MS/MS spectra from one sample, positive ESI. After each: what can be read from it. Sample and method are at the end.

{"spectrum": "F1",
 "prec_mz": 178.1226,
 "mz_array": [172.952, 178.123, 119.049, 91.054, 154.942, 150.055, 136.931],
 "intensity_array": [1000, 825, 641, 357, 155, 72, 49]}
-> Best ion formula, uncertain: C11H16NO+. Elutes at 4.2 min.

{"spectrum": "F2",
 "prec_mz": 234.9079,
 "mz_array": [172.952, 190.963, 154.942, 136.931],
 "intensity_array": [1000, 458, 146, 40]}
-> Likely inorganic or metal-containing ion. Confidence 0.80. Elutes at 4.2 min.

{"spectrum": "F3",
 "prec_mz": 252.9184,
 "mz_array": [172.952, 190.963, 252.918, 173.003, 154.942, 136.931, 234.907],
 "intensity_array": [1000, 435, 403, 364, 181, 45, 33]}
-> Likely inorganic or metal-containing ion. Confidence 0.80. Elutes at 3.9 min.

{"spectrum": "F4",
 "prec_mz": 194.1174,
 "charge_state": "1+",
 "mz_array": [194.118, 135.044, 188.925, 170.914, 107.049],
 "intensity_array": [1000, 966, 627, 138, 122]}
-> [M]+ of C11H16NO2; best candidate, uncertain: (4-carboxyphenyl)methyl-trimethylazanium, C[N+](C)(C)Cc1ccc(C(=O)O)cc1. Confidence 0.54. Elutes at 4.1 min.
Peak assignments: m/z 107.049 C7H7O+ (C4H9NO lost); m/z 135.044 C8H7O2+ (C3H9N lost); m/z 194.118 C11H16NO2+ (precursor)
Possible structures for C11H16NO2 [M]+ (probability): (4-carboxyphenyl)methyl-trimethylazanium, C[N+](C)(C)Cc1ccc(C(=O)O)cc1: 0.54; (3-carboxyphenyl)methyl-trimethylazanium, C[N+](C)(C)Cc1cccc(C(=O)O)c1: 0.03; something else: 0.43

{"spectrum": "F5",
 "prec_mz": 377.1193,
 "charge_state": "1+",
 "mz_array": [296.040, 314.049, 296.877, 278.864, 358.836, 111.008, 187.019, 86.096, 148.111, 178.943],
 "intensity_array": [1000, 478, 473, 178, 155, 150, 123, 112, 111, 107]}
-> Fragments with one fitting formula: 148.111 C10H14N+, 111.008 C5H3O3+, 86.096 C5H12N+. Elutes at 4.1 min.

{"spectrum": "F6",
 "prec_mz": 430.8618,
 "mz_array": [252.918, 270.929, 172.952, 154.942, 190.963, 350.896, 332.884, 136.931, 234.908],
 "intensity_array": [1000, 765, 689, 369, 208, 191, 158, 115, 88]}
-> Likely inorganic or metal-containing ion. Confidence 0.80. Elutes at 4.1 min.

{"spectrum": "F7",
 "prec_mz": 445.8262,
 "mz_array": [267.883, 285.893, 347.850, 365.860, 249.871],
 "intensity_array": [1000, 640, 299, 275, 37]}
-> Likely inorganic or metal-containing ion. Confidence 0.80. Elutes at 3.9 min.

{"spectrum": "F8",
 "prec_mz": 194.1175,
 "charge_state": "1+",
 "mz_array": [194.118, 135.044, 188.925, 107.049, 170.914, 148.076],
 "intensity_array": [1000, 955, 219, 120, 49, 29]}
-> [M]+ of C11H16NO2; best candidate, uncertain: (4-carboxyphenyl)methyl-trimethylazanium, C[N+](C)(C)Cc1ccc(C(=O)O)cc1. Confidence 0.52. Elutes at 4.0 min.
Peak assignments: m/z 107.049 C7H7O+ (C4H9NO lost); m/z 135.044 C8H7O2+ (C3H9N lost); m/z 194.118 C11H16NO2+ (precursor)
Possible structures for C11H16NO2 [M]+ (probability): (4-carboxyphenyl)methyl-trimethylazanium, C[N+](C)(C)Cc1ccc(C(=O)O)cc1: 0.52; (3-carboxyphenyl)methyl-trimethylazanium, C[N+](C)(C)Cc1cccc(C(=O)O)c1: 0.03; something else: 0.45

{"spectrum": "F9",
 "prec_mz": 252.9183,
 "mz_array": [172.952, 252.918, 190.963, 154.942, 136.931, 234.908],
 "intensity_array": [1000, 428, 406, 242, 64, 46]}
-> Likely inorganic or metal-containing ion. Confidence 0.80. Elutes at 4.1 min.

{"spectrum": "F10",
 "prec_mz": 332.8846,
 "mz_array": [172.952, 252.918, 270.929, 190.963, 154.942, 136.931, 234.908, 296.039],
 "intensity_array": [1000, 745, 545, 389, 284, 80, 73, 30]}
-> Likely inorganic or metal-containing ion. Confidence 0.80. Elutes at 4.1 min.

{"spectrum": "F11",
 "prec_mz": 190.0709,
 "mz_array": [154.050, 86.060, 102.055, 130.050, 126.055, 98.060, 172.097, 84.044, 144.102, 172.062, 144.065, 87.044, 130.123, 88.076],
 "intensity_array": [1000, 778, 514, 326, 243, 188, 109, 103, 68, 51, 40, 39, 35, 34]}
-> C7H12NO5+; most likely C7H11NO5 as [M+H]+. No structure assigned. Likely class: Carboxylic acids and derivatives. Confidence 0.83. Elutes at 3.9 min.
Peak assignments: m/z 84.044 C4H6NO+ (C3H6O4 lost); m/z 86.060 C4H8NO+ (C3H4O4 lost); m/z 98.060 C5H8NO+ (C2H4O4 lost); m/z 102.055 C4H8NO2+ (C3H4O3 lost); m/z 126.055 C6H8NO2+ (CH2O2 + H2O lost); m/z 130.050 C5H8NO3+ (C2H4O2 lost); m/z 154.050 C7H8NO3+ (2 H2O lost)
Possible structures for C7H11NO5 [M+H]+ (probability): 4-[(2-carboxyacetyl)amino]butanoic acid, O=C(O)CCCNC(=O)CC(=O)O (in silico): 0.16; O=C(O)CCCNC(=O)C(=O)CO (in silico): 0.03; something else: 0.81

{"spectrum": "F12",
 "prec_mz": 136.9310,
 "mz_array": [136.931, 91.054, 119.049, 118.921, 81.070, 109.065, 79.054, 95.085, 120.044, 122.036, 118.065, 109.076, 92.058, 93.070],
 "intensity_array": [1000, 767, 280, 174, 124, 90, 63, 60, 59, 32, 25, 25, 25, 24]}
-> Mass differences fit H2O to 118.921. Elutes at 4.1 min.

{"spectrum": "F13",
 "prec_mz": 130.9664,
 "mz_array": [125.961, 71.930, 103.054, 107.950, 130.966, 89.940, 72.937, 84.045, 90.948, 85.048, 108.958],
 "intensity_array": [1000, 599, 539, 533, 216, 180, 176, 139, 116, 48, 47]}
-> Likely inorganic or metal-containing ion. Confidence 0.80. Elutes at 3.9 min.

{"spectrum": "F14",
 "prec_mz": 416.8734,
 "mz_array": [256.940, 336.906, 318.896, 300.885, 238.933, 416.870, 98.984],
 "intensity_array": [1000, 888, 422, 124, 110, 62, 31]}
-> Likely inorganic or metal-containing ion. Confidence 0.80. Elutes at 4.1 min.

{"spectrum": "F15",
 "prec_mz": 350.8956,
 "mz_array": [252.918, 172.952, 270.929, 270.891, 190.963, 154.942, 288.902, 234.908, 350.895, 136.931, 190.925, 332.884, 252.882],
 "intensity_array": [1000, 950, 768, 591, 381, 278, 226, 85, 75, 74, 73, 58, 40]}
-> Likely inorganic or metal-containing ion. Confidence 0.80. Elutes at 3.9 min.

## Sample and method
Sample origin: Solanum lycopersicum
MS platform: Q Exactive
Time: 48h
Extract: methanol-water (1:1)
Method: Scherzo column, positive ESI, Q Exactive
Material: Seedling
Data set: Tomato Endophyte Positive Mode
